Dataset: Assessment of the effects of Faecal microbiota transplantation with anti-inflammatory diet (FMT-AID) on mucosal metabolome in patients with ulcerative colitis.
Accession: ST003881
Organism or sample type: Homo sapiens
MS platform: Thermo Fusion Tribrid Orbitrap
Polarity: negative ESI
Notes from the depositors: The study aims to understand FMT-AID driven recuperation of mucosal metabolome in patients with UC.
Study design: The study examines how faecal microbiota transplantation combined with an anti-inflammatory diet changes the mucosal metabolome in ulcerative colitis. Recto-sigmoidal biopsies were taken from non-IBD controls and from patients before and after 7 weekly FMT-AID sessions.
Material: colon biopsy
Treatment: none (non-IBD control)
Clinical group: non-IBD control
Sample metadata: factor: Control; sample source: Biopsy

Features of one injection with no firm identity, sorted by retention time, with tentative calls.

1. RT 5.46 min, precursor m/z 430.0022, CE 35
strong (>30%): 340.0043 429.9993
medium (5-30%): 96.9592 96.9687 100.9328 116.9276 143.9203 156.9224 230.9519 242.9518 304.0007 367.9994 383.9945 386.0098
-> Neutral losses: CO2 to 386.0098, CH2O2 to 383.9945.

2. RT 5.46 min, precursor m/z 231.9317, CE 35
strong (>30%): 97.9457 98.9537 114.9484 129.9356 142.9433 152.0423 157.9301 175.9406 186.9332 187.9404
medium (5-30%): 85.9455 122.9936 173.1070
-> Likely inorganic or metal-containing ion. Estimated probability 0.80.

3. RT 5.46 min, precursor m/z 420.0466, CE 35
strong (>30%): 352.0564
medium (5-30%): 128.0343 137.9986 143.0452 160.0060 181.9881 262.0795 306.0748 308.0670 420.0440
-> No annotation.

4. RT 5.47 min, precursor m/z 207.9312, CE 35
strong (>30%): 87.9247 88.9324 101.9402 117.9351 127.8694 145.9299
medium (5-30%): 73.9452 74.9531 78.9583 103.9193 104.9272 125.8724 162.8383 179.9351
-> Likely inorganic or metal-containing ion. Estimated probability 0.80.

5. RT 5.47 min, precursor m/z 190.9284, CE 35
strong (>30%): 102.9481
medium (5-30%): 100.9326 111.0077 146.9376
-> Likely inorganic or metal-containing ion. Estimated probability 0.80.

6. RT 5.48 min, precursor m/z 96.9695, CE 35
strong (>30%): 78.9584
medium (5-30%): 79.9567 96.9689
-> Ion formula probably H2O4P-. Possibly formed in the source. Estimated probability 0.84.
Assigned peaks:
  78.9584 = O3P-
  96.9689 = H2O4P- (precursor)

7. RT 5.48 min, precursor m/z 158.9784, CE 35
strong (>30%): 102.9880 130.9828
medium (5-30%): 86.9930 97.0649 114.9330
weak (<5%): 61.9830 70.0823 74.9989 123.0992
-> Reads as magnesium adduct ion (MgC3H3O6-). Estimated probability 0.86.

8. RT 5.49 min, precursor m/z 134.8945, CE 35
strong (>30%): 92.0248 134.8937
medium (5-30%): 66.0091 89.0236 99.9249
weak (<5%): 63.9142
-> Likely inorganic or metal-containing ion. A better scan would help confirm this. Estimated probability 0.78. The spectrum may be mixed.

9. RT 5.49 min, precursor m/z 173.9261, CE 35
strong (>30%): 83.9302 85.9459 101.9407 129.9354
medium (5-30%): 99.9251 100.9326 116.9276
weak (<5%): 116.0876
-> Likely inorganic or metal-containing ion. Estimated probability 0.80.

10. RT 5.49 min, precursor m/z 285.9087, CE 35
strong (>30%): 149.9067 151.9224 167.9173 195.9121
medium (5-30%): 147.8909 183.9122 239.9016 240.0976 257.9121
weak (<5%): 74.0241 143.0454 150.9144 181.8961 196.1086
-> Likely inorganic or metal-containing ion. Estimated probability 0.80.

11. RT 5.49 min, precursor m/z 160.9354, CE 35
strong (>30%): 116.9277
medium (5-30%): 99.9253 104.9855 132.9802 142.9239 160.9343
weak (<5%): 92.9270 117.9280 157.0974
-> Likely inorganic or metal-containing ion. Estimated probability 0.80.

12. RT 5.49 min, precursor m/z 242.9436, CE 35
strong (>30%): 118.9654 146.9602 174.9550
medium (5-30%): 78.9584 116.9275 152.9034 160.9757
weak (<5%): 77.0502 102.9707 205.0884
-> Likely inorganic or metal-containing ion. A better scan would help confirm this. Estimated probability 0.78.

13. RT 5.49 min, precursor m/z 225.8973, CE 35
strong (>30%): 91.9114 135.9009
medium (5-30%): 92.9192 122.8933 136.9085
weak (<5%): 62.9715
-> Likely inorganic or metal-containing ion. Estimated probability 0.80.

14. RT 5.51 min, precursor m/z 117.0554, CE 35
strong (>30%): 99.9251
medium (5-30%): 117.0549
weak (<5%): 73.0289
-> Ion formula C5H9O3-; adduct and structure open. A better scan would help confirm this. The spectrum may be mixed.

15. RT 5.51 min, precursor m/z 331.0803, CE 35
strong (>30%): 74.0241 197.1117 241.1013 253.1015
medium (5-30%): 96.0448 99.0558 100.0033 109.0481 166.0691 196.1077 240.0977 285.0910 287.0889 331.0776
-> Ion C12H16N3O6S-, likely [M-H]- of C12H17N3O6S; structure open. Likely class: Carboxylic acids and derivatives. What was isolated is the M+1 isotope of that ion. Estimated probability 0.92.

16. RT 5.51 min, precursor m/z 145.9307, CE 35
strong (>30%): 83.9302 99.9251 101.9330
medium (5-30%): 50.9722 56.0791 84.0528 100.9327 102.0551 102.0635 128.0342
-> Likely inorganic or metal-containing ion. Estimated probability 0.80.

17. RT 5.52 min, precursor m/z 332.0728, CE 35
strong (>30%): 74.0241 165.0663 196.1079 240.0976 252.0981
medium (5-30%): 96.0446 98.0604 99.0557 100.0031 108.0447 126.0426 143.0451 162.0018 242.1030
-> Ranked ion formulas (unconfirmed): C11H14N3O9- 0.13.

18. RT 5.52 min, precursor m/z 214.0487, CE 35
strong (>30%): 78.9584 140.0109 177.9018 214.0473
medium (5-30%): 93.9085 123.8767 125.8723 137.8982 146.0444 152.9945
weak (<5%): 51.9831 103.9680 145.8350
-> Ion formula C10H9NNaO3-; adduct and structure open. This ion alone may not settle the call. Much of the strong signal is not assigned to this ion.

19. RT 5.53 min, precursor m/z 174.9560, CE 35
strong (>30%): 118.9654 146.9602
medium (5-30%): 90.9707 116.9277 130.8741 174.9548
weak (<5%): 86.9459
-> Reads as calcium adduct ion (CaC3H3O6-). Estimated probability 0.89.

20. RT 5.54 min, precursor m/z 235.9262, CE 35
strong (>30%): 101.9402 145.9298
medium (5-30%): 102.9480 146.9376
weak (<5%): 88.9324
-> Likely inorganic or metal-containing ion. Estimated probability 0.80.

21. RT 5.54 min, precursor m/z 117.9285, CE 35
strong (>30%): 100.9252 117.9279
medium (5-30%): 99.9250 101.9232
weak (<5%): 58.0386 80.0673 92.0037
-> Likely inorganic or metal-containing ion. A better scan would help confirm this. Estimated probability 0.78.

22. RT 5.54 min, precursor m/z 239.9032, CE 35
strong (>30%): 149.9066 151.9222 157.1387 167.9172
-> Likely inorganic or metal-containing ion. Estimated probability 0.65.

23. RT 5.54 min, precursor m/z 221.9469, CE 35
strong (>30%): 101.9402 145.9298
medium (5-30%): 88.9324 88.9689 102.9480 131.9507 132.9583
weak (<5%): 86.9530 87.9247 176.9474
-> Likely inorganic or metal-containing ion. Estimated probability 0.80.

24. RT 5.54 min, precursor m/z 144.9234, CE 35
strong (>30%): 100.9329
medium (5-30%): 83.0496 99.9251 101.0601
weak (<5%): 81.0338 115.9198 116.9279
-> Likely inorganic or metal-containing ion. Estimated probability 0.80. The spectrum may be mixed.

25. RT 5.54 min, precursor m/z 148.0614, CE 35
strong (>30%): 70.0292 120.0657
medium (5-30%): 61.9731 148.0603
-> Ion formula probably C5H10NO4-. Estimated probability 0.77.
Assigned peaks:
  70.0292 = C3H4NO-
  120.0657 = C4H10NO3-
  148.0603 = C5H10NO4- (precursor)

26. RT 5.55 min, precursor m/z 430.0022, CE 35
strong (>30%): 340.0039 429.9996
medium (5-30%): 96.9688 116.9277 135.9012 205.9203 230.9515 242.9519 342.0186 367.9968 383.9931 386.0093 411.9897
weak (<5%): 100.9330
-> Neutral losses: H2O to 411.9897, CO2 to 386.0093, CH2O2 to 383.9931.

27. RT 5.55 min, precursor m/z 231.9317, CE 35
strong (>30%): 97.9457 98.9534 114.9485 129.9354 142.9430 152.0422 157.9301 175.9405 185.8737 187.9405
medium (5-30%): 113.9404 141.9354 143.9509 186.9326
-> Likely inorganic or metal-containing ion. Estimated probability 0.80.

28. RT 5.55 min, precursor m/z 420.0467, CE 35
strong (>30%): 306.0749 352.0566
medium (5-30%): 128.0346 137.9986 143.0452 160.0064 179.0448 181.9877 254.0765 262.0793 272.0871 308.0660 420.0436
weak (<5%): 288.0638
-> No annotation.

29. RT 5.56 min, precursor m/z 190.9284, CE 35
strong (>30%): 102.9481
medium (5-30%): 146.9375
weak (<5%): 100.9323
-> Likely inorganic or metal-containing ion. Estimated probability 0.80.
